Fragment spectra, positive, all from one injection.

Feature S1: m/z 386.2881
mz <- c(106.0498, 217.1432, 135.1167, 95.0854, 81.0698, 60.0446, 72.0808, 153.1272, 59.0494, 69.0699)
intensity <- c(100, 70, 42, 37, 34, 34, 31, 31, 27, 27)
ann <- c("C3H8NO3+", "C11H21O4+", "C10H15+", "C7H11+", "C6H9+", "C2H6NO+", "C4H10N+", "C10H17O+", "C3H7O+", "C5H9+")
Annotation: Ion formula probably C21H40NO5+. This scan alone may not settle the call. Retention 383 s.

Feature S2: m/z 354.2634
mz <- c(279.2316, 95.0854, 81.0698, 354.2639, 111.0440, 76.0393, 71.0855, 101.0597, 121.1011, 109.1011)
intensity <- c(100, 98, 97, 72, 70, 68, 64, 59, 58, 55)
ann <- c("C18H31O2+", "C7H11+", "C6H9+", "C20H36NO4+ (precursor)", "C6H7O2+", "C2H6NO2+", "C5H11+", "C5H9O2+", "C9H13+", "C8H13+")
Annotation: Tentatively the lipid FA 18:2;O amide of glycine (C20H35NO4, [M+H]+). Retention 383 s.

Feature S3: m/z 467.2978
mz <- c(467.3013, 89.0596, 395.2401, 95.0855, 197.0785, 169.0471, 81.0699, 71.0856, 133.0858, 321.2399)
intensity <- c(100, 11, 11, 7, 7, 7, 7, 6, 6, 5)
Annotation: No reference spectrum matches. No confident formula. Neutral losses: C6H10O4 to 321.2399. Fragments with one fitting formula: 133.0858 C6H13O3+, 95.0855 C7H11+, 89.0596 C4H9O2+, 81.0699 C6H9+, 71.0856 C5H11+. Retention 387 s.

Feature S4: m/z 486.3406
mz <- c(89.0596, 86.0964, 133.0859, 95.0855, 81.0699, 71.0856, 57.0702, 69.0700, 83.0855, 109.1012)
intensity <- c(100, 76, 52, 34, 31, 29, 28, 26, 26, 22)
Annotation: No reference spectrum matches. Candidate ion formulas, none certain: C26H48NO7+ 0.88. The first would be C26H47NO7 as [M+H]+. Under C26H48NO7+: main product ions: 109.1012 C8H13+, 95.0855 C7H11+, 86.0964 C5H12N+, 83.0855 C6H11+, 81.0699 C6H9+, 71.0856 C5H11+, 69.0700 C5H9+, 57.0702 C4H9+. Retention 388 s.

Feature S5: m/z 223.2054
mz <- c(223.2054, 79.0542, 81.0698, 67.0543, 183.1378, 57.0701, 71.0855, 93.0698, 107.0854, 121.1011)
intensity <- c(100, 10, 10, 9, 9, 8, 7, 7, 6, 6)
ann <- c("C15H27O+ (precursor)", "C6H7+", "C6H9+", "C5H7+", NA, "C4H9+", "C5H11+", "C7H9+", "C8H11+", "C9H13+")
Annotation: Likely formula C15H26O ([M+H]+, ion C15H27O+). Retention 389 s.
Structure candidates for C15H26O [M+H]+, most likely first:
  0.11 nerolidol, C=CC(C)(O)CCC=C(C)CCC=C(C)C
  0.09 Bisabolol, CC(C)=CCCC(C)(O)C1CC=C(C)CC1
  0.80 none of these

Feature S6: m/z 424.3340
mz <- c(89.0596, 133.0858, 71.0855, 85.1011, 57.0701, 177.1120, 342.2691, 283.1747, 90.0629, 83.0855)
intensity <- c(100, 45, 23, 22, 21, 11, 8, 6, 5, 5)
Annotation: Ion formula probably C22H47O7+. The selected precursor is its M+1 isotope peak. Retention 392 s.

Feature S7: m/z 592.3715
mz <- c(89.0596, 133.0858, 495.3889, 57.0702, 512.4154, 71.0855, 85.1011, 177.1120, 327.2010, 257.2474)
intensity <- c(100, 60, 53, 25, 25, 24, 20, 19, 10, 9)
ann <- c("C4H9O2+", "C6H13O3+", "C26H55O8+", "C4H9+", NA, "C5H11+", "C6H13+", "C8H17O4+", "C14H31O8+", "C16H33O2+")
Annotation: [M+NH4]+ of C26H54O11S; a weak lead is CCCCCCCCCCCCOCCOCCOCCOCCOCCOCCOCCOS(=O)(=O)O or something close to it. Retention 400 s.
Structure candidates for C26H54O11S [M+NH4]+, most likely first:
  0.56 CCCCCCCCCCCCOCCOCCOCCOCCOCCOCCOCCOS(=O)(=O)O
  0.44 none of these

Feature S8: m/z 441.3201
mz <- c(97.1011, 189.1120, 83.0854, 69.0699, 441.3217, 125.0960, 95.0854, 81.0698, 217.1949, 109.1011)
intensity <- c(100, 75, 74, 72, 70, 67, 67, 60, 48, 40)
ann <- c("C7H13+", "C9H17O4+", "C6H11+", "C5H9+", "C25H45O6+ (precursor)", "C8H13O+", "C7H11+", "C6H9+", "C16H25+", "C8H13+")
Annotation: Ion formula probably C25H45O6+. Retention 401 s.

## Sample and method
Source given for the study: built environment
Instrument: Q Exactive
Material: metal surface swab
Extract: 50% ethanol
Method: C18 positive ESI Q Exactive Plus
Surface location: door_handle_lab
Setting: research building
Dataset: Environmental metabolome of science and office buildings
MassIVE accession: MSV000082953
